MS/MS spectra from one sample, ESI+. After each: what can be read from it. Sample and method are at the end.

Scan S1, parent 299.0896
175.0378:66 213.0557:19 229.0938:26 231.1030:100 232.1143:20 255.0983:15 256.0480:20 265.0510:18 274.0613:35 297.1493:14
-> Tentative composition C15H16NaO5+. A better scan would help confirm this. Elutes at 1.6 min.

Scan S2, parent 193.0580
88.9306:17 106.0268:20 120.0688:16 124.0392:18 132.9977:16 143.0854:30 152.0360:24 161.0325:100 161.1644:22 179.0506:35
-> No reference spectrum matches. No formula scored well. Mass differences fit CH4O to 161.0325. Low-mass fragments fit 124.0392 C6H6NO2+. Elutes at 1.6 min.

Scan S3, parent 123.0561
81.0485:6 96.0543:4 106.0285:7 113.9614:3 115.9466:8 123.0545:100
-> Tentative composition C6H7N2O+. A better scan would help confirm this. Elutes at 1.7 min.

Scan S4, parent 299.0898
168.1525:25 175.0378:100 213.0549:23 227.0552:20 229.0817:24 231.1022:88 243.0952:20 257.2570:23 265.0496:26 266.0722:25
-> Tentative composition C15H16NaO5+. A better scan would help confirm this. Much of the strong signal is not assigned to this ion. Elutes at 1.7 min.

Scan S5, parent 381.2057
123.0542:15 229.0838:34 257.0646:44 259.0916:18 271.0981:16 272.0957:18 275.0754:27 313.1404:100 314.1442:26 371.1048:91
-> Tentative composition C24H29O4+. The call may need more than this one scan. Much of the strong signal is not assigned to this ion. Elutes at 1.7 min.

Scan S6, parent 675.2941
81.0700:10[C6H9+] 107.0862:8[C8H11+] 203.1860:9 229.0832:14[C12H14NaO3+] 243.0618:10[C12H12NaO4+] 266.0683:8 345.2400:23[C20H34NaO3+] 349.1417:100 350.1482:35[C20H23NaO4+•] 351.1510:12
-> Tentative composition C40H44NaO8+. This ion alone may not settle the call. Estimated probability 0.65. Elutes at 1.7 min.

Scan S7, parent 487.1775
189.0573:4 205.0491:5[C11H9O4+] 217.0531:5 227.0674:6 229.0487:12[C13H9O4+] 229.0855:16[C14H13O3+] 259.0971:100[C15H15O4+] 260.1026:14
-> Tentative composition C29H27O7+. The call may need more than this one scan. Estimated probability 0.62. Elutes at 1.7 min.

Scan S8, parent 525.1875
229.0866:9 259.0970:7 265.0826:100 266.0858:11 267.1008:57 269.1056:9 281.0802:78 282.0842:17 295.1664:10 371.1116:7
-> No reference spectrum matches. Ranked ion formulas (unconfirmed): C27H29N2O9+ (94% of fragment height). Elutes at 1.8 min.

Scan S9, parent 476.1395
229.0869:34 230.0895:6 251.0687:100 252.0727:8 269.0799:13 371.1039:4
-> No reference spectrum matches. No formula scored well. Elutes at 1.8 min.

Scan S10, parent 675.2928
81.0308:6[C3H6NaO+] 107.0878:5 243.1682:4 345.2441:22[C22H33O3+] 346.2149:5 346.2469:8 349.1419:100 350.1457:33 351.0785:5 393.0989:5
-> Tentative composition C40H44NaO8+. Estimated probability 0.64. Elutes at 1.8 min.

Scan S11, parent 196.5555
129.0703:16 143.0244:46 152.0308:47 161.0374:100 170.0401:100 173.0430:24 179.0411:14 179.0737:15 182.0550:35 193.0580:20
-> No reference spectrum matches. No formula scored well. Elutes at 1.8 min.

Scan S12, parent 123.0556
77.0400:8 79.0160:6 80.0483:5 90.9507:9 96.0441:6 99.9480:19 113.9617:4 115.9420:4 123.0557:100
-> Tentative composition C6H7N2O+. Elutes at 1.8 min.

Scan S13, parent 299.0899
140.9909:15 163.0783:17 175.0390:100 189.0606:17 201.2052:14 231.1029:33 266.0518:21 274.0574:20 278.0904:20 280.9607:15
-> Tentative composition C15H16NaO5+. A better scan would help confirm this. Much of the strong signal is not assigned to this ion. Elutes at 1.9 min.

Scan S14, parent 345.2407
81.0306:67[C3H6NaO+] 81.0694:12[C6H9+] 107.0843:16 125.0566:63[C5H10NaO2+] 159.1155:14 163.1536:19 203.1777:13 243.1718:100[C15H24NaO+] 244.1718:12 345.2418:50[precursor]
-> Likely formula C20H34O3 ([M+Na]+, ion C20H34NaO3+). Estimated probability 0.81. Elutes at 1.9 min.
Chance of each structure for C20H34O3 [M+Na]+: 0.11 CC(C)CC(=O)OC1CC2(C)OC(C)(C)C1CC1C(C)CCC12; 0.05 CC1=CCC2(C)CCC(O)(C(C)C)C2C(OC(=O)CC(C)C)C1; 0.04 CCC(C)C(=O)OC(C)(C)C12CC3CC(C1)C(C(C)(C)O)(C3)C2; 0.80 not listed

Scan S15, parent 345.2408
81.0310:76[C3H6NaO+] 95.0846:16[C7H11+] 107.0847:14[C8H11+] 125.0577:74[C5H10NaO2+] 147.1155:12 163.1091:10[C9H16NaO+] 163.1466:20 243.1731:100 244.1739:13 345.2397:61
-> Likely formula C20H34O3 ([M+Na]+, ion C20H34NaO3+). Estimated probability 0.81. Elutes at 2.0 min.
Chance of each structure for C20H34O3 [M+Na]+: 0.11 CC(C)CC(=O)OC1CC2(C)OC(C)(C)C1CC1C(C)CCC12; 0.05 CC1=CCC2(C)CCC(O)(C(C)C)C2C(OC(=O)CC(C)C)C1; 0.04 CCC(C)C(=O)OC(C)(C)C12CC3CC(C1)C(C(C)(C)O)(C3)C2; 0.80 not listed

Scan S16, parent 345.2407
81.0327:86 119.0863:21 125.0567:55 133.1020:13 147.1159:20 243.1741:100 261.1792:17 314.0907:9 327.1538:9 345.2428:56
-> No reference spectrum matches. No formula scored well. Low-mass fragments fit 147.1159 C11H15+. Elutes at 2.0 min.

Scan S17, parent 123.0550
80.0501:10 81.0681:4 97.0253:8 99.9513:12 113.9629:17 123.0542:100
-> Tentative composition C6H7N2O+. A better scan would help confirm this. Elutes at 2.0 min.

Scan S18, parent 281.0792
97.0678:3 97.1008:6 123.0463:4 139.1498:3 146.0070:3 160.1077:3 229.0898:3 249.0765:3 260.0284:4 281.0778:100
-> Tentative composition C15H14NaO4+. A better scan would help confirm this. Elutes at 2.0 min.

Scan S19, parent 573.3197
81.0316:16[C3H6NaO+] 125.0576:21[C5H10NaO2+] 143.0663:4 163.1519:5 243.1731:36 244.1774:9 345.2416:100 346.2427:18 349.1436:56[C22H21O4+] 350.1400:7
-> Tentative composition C34H46NaO6+. Estimated probability 0.57. Elutes at 2.0 min.

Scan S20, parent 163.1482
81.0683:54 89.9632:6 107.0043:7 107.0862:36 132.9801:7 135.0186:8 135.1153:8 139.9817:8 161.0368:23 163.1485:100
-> The ion is C12H19+. A better scan would help confirm this. Elutes at 2.0 min.

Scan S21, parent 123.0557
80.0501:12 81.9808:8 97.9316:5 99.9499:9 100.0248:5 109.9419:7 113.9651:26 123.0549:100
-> Tentative composition C6H7N2O+. A better scan would help confirm this. Elutes at 2.0 min.

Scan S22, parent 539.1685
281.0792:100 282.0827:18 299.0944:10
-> The ion is C30H28NaO8+. A better scan would help confirm this. Estimated probability 0.97. Elutes at 2.0 min.

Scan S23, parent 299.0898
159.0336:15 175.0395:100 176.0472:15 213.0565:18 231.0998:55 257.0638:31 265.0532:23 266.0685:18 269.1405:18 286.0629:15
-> Tentative composition C15H16NaO5+. Elutes at 2.1 min.

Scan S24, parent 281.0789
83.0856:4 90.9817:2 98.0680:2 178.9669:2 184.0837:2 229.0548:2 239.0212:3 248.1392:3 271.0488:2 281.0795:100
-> Tentative composition C15H14NaO4+. A better scan would help confirm this. Elutes at 2.1 min.

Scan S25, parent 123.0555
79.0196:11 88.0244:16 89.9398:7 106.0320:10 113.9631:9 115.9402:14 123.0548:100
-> The ion is C6H7N2O+. A better scan would help confirm this. Elutes at 2.1 min.

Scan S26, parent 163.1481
81.0694:52[C6H9+ (C6H10 lost)] 83.0886:9 91.0461:8 93.0694:14[C7H9+ (C5H10 lost)] 107.0862:57[C8H11+ (C4H8 lost)] 121.1043:14 141.0665:9 144.0261:8 152.0302:9 163.1488:100[precursor]
-> The ion is C12H19+. A better scan would help confirm this. Estimated probability 0.98. Elutes at 2.1 min.

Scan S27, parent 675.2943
125.0564:7[C5H10NaO2+] 141.0217:8 243.1696:10 345.2366:31 346.2422:10 349.1415:100 350.0761:8 350.1456:34 351.1531:8 506.1471:7
-> Tentative composition C40H44NaO8+. This ion alone may not settle the call. Estimated probability 0.72. Elutes at 2.1 min.

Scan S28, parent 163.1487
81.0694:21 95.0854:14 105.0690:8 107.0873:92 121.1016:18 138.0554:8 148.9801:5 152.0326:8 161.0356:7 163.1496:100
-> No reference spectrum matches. No formula scored well. Mass differences fit C3H6 to 121.1016, C5H8 to 95.0854. Low-mass fragments fit 121.1016 C9H13+, 105.0690 C8H9+, 95.0854 C7H11+, 81.0694 C6H9+. Elutes at 2.1 min.

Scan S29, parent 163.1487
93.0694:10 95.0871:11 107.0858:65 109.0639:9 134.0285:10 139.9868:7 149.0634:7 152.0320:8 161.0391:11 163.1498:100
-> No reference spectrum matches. Ranked ion formulas (unconfirmed): C12H19+ (30% of fragment height). Mass differences fit C4H8 to 107.0858, C5H8 to 95.0871. Low-mass fragments fit 107.0858 C8H11+, 93.0694 C7H9+. Elutes at 2.1 min.

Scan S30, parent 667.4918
81.0298:9 125.0601:8[C7H9O2+] 203.1789:5[C15H23+] 243.1722:28[C15H24NaO+] 292.0478:4 345.2404:100 346.2426:16 349.1408:25 361.2078:5 401.1126:7
-> Tentative composition C40H68NaO6+. Estimated probability 0.57. Elutes at 2.1 min.

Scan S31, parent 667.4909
81.0319:5[C3H6NaO+] 125.0578:23[C5H10NaO2+] 141.0230:4 183.1045:5 243.1720:31[C15H24NaO+] 259.0951:7 345.2397:100[C20H34NaO3+] 346.2482:19 349.1392:26 350.1452:4
-> Tentative composition C40H68NaO6+. Estimated probability 0.57. Elutes at 2.1 min.

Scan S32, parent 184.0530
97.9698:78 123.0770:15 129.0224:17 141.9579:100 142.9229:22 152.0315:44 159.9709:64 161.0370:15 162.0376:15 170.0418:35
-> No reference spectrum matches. No formula scored well. Elutes at 2.2 min.

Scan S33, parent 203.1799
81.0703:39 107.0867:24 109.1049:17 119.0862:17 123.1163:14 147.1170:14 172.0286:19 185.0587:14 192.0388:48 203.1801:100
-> Tentative composition C15H23+. Elutes at 2.2 min.

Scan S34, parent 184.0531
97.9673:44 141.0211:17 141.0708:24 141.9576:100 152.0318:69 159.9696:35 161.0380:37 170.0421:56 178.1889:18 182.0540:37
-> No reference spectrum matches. No formula scored well. Elutes at 2.2 min.

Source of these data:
Instrument: maXis 4G
Study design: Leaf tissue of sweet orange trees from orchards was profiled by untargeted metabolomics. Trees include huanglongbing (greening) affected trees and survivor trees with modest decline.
Run type: blank
Method: maXis 4G LC-MS
Study: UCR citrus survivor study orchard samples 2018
